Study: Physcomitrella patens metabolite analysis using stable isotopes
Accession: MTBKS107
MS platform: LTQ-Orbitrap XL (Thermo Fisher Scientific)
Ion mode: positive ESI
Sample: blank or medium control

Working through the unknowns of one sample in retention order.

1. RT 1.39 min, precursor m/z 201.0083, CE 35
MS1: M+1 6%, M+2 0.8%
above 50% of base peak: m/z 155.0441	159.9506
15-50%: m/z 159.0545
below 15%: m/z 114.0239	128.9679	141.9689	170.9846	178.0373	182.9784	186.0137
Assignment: Likely inorganic or metal-containing ion. This scan alone may not settle the call. Estimated probability 0.78.

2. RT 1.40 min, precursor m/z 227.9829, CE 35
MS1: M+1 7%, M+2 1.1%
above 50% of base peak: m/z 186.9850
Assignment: Likely inorganic or metal-containing ion. This scan alone may not settle the call. Estimated probability 0.78.

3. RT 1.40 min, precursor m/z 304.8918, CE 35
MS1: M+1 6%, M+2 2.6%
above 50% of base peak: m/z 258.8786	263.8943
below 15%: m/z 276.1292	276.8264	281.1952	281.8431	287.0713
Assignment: Likely inorganic or metal-containing ion. This scan alone may not settle the call. Estimated probability 0.78.
